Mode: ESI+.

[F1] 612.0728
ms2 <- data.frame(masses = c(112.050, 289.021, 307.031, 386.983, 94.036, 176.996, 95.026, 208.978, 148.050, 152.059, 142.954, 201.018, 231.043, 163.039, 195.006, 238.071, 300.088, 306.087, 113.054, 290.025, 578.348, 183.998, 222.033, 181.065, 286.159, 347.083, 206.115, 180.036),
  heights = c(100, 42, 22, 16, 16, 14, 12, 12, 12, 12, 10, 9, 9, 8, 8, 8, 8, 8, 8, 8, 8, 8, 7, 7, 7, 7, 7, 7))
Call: Tentative composition C18H24N5O15P2+. Confidence 0.55. tR 1.6 min.
Annotated peaks: 148.050 C7H6N3O+ | 142.954 C4O4P+ | 112.050 C4H6N3O+
Possible structures for C18H23N5O15P2 [M+H]+ (probability): Nc1ccn(C2OC3COP(=O)(O)OC4C(COP(=O)(O)OC3C2O)OC(n2ccc(=O)[nH]c2=O)C4O)c(=O)n1 (0.22) | other (0.78)

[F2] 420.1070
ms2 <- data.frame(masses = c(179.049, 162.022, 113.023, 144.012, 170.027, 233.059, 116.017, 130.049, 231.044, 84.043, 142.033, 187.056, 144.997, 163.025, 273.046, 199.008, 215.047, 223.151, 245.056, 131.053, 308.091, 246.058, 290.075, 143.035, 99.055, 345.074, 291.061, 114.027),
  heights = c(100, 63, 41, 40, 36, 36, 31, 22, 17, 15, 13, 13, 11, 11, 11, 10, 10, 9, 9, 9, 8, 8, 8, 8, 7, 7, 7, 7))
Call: Likely formula C15H21N3O9S ([M+H]+, ion C15H22N3O9S+). Likely class: Carboxylic acids and derivatives. Confidence 0.89. tR 1.6 min.
Annotated peaks: 345.074 C13H17N2O7S+ | 308.091 C10H18N3O6S+ | 291.061 C13H11N2O6+ | 246.058 C13H12NO2S+ | 245.056 C12H9N2O4+ | 233.059 C8H13N2O4S+ | 231.044 C8H11N2O4S+ | 199.008 C4H7O9+ | 187.056 C3H11N2O7+ | 170.027 C7H8NO2S+ | 162.022 C5H8NO3S+ | 144.997 CH5O8+ | 142.033 C6H8NOS+ | 116.017 C4H6NOS+ | 113.023 C5H5O3+ | 99.055 C4H7N2O+

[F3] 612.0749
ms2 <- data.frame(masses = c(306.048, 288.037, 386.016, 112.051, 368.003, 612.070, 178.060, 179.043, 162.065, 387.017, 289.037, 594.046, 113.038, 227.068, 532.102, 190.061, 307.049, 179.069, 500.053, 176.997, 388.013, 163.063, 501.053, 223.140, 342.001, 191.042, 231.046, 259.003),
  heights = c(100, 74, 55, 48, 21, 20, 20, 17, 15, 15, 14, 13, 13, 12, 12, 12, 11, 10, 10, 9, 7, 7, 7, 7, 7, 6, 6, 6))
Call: Likely formula C18H23N5O15P2 ([M+H]+, ion C18H24N5O15P2+). Likely class: Pyrimidine nucleotides. Confidence 0.89. tR 1.7 min.
Annotated peaks: 612.070 precursor | 231.046 C4H11N2O9+ | 162.065 C8H8N3O+ | 113.038 C9H5+ | 112.051 C4H6N3O+
Possible structures for C18H23N5O15P2 [M+H]+ (probability): Nc1ccn(C2OC3COP(=O)(O)OC4C(COP(=O)(O)OC3C2O)OC(n2ccc(=O)[nH]c2=O)C4O)c(=O)n1 (0.11) | Nc1ccn(C2OC(COP(=O)(O)OC3C(CO)OC(n4ccc(=O)[nH]c4=O)C3O)C3OP(=O)(O)OC32)c(=O)n1 (in silico) (0.06) | other (0.83)

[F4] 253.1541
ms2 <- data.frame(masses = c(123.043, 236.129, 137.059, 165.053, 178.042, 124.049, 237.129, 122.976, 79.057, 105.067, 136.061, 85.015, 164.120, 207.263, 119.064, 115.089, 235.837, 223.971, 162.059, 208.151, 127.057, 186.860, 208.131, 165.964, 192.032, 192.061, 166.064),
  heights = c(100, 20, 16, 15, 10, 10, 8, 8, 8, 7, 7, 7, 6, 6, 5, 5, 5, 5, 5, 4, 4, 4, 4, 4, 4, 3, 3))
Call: Likely formula C13H20N2O3 ([M+H]+, ion C13H21N2O3+). This scan alone may not settle the call. Confidence 0.78. tR 1.8 min.
Annotated peaks: 236.129 C13H18NO3+ | 137.059 C8H9O2+ | 123.043 C7H7O2+
Possible structures for C13H20N2O3 [M+H]+ (probability): N-(4-aminobutyl)-3-(3,4-dihydroxyphenyl)propanimidic acid, NCCCCNC(=O)CCc1ccc(O)c(O)c1 (0.12) | other (0.88)

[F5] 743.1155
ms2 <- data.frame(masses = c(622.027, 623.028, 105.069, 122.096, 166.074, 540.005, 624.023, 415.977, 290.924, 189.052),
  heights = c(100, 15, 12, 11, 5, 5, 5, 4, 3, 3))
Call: Low-mass fragments fit 122.096 C8H12N+, 105.069 C8H9+. No formula scored well. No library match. tR 1.8 min.

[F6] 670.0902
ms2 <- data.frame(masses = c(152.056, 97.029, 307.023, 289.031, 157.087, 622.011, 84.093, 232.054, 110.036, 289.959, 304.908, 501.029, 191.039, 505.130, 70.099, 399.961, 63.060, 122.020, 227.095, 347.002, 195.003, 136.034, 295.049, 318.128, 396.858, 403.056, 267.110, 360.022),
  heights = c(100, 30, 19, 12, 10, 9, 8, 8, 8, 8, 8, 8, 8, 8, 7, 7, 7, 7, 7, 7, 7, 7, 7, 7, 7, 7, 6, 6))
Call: Likely formula C19H25N7O16P2 ([M+H]+, ion C19H26N7O16P2+). Confidence 0.74. tR 1.8 min.
Annotated peaks: 304.908 C4H3O12P2+ | 97.029 C5H5O2+
Possible structures for C19H25N7O16P2 [M+H]+ (probability): Nc1nc2c(ncn2C2OC(CO)C(OP(=O)(O)OCC3OC(n4ccc(=O)[nH]c4=O)C(O)C3OP(=O)(O)O)C2O)c(=O)[nH]1 (0.22) | Nc1nc2c(ncn2C2OC(COP(=O)(O)O)C(OP(=O)(O)OCC3OC(n4ccc(=O)[nH]c4=O)C(O)C3O)C2O)c(=O)[nH]1 (0.13) | Nc1nc2c(ncn2C2OC(COP(=O)(O)OP(=O)(O)OCC3OC(n4ccc(=O)[nH]c4=O)C(O)C3O)C(O)C2O)c(=O)[nH]1 (0.08) | Nc1nc2c(ncn2C2OC(COP(=O)(O)O)C(O)C2OP(=O)(O)OCC2OC(n3ccc(=O)[nH]c3=O)C(O)C2O)c(=O)[nH]1 (0.07) | Nc1nc2c(ncn2C2OC(COP(=O)(O)OC3C(CO)OC(n4ccc(=O)[nH]c4=O)C3O)C(OP(=O)(O)O)C2O)c(=O)[nH]1 (0.07) | other (0.43)

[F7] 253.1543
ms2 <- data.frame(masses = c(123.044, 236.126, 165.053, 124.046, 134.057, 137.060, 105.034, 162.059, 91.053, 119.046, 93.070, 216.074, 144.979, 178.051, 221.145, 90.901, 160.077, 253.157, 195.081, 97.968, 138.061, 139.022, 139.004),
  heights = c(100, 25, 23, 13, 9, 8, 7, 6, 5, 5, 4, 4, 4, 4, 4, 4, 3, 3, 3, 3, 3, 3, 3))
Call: Likely formula C13H20N2O3 ([M+H]+, ion C13H21N2O3+). This scan alone may not settle the call. Confidence 0.78. tR 1.8 min.
Annotated peaks: 253.157 precursor | 137.060 C8H9O2+ | 123.044 C7H7O2+ | 119.046 C3H7N2O3+ | 105.034 C7H5O+ | 93.070 C7H9+ | 91.053 C7H7+
Possible structures for C13H20N2O3 [M+H]+ (probability): N-(4-aminobutyl)-3-(3,4-dihydroxyphenyl)propanimidic acid, NCCCCNC(=O)CCc1ccc(O)c(O)c1 (0.12) | other (0.88)

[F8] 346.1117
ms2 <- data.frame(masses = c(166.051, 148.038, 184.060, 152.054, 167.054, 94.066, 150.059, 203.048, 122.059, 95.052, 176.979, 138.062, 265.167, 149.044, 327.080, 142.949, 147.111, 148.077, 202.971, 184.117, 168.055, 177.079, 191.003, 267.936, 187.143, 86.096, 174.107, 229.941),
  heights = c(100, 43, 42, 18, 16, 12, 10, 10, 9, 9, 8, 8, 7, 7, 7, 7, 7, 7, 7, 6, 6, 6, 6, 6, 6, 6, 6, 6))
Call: Ion formula C14H20NO9+; adduct and structure open. This scan alone may not settle the call. tR 1.9 min.

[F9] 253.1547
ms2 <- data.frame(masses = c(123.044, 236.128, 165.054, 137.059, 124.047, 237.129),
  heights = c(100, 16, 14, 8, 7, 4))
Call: [M+H]+ of C13H20N2O3, probably N-(4-aminobutyl)-3-(3,4-dihydroxyphenyl)propanimidic acid, NCCCCNC(=O)CCc1ccc(O)c(O)c1. Likely class: Phenols. Confidence 0.73. tR 1.9 min.
Annotated peaks: 236.128 C13H18NO3+ | 165.054 C9H9O3+ (piece *C(=O)CCc1ccc(O)c(O)c1) | 137.059 C8H9O2+ (piece *CCc1ccc(O)c(O)c1) | 123.044 C7H7O2+ (piece *Cc1ccc(O)c(O)c1)
Possible structures for C13H20N2O3 [M+H]+ (probability): N-(4-aminobutyl)-3-(3,4-dihydroxyphenyl)propanimidic acid, NCCCCNC(=O)CCc1ccc(O)c(O)c1 (0.73) | other (0.27)

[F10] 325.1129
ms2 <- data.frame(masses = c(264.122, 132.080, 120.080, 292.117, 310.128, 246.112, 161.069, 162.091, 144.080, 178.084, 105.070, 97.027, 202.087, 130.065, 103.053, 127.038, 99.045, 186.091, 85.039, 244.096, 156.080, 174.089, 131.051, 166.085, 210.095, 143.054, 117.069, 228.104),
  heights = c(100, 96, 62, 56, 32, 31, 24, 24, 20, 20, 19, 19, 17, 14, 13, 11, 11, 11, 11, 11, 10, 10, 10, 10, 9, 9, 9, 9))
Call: Low-mass fragments fit 156.080 C11H10N+, 144.080 C10H10N+, 130.065 C9H8N+, 120.080 C8H10N+, 105.070 C8H9+, 103.053 C8H7+, 99.045 C5H7O2+, 85.039 C3H5N2O+. Often a marker: 120.080 (phenylalanine immonium); isomers are possible. No formula scored well. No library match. tR 2.0 min.

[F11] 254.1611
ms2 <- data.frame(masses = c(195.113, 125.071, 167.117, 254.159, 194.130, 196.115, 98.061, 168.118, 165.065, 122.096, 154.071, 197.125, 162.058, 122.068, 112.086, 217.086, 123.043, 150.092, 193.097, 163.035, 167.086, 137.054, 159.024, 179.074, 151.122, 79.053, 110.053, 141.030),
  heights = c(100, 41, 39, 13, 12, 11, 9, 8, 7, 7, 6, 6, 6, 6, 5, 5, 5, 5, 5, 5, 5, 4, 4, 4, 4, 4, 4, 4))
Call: Likely formula C11H19N5O2 ([M+H]+, ion C11H20N5O2+). Likely class: Carboxylic acids and derivatives. Confidence 0.74. tR 2.2 min.
Annotated peaks: 254.159 precursor | 195.113 C10H15N2O2+ | 193.097 C10H13N2O2+ | 167.117 C9H15N2O+ | 165.065 C8H9N2O2+ | 150.092 C9H12NO+ | 125.071 C6H9N2O+ | 123.043 C7H7O2+ | 122.096 C8H12N+
Possible structures for C11H19N5O2 [M+H]+ (probability): Verpacamide A, NC(N)=NCCCC1NC(=O)C2CCCN2C1=O (0.39) | other (0.61)

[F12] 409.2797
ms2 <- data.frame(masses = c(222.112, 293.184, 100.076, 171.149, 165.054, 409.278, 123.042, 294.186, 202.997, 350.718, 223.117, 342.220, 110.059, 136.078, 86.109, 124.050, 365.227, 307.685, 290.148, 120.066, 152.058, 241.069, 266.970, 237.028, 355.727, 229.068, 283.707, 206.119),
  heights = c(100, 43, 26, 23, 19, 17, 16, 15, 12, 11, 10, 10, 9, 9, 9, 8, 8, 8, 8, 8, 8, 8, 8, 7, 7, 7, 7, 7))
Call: Low-mass fragments fit 171.149 C9H19N2O+, 100.076 C5H10NO+. No formula scored well. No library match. tR 2.4 min.

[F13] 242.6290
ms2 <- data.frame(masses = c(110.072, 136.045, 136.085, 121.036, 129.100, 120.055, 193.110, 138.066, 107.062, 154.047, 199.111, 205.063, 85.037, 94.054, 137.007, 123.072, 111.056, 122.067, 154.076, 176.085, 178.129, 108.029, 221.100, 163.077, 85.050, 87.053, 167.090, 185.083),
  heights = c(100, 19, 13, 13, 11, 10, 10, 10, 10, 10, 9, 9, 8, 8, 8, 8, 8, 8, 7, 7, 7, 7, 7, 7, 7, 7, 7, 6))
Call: No formula scored well. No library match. tR 2.5 min.

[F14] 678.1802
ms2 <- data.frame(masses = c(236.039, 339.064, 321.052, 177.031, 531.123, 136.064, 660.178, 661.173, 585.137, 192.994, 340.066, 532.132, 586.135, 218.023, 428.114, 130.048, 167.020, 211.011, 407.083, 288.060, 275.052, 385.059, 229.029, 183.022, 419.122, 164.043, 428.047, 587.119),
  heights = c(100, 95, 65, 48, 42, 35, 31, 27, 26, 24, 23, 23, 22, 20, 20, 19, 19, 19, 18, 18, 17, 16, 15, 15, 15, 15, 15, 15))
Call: Losses from the precursor: C3H9NO2 to 587.119. No formula scored well. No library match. tR 2.6 min.

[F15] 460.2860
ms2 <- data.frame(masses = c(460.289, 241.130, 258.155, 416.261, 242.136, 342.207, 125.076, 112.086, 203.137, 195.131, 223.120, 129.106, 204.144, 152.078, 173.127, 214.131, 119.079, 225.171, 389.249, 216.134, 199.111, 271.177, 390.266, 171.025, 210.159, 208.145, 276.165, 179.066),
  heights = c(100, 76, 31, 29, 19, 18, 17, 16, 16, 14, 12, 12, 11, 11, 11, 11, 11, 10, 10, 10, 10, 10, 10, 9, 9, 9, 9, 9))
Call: Low-mass fragments fit 112.086 C5H10N3+. No formula scored well. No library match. tR 2.6 min.

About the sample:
Species: Solanum tuberosum
Mass spectrometer: maXis Impact
Sample metadata: treatment: Steamed; method: C18 reversed-phase, positive polarity, maXis Impact; material: potato tuber; strain: Russet Burbank; flesh color: White
Study: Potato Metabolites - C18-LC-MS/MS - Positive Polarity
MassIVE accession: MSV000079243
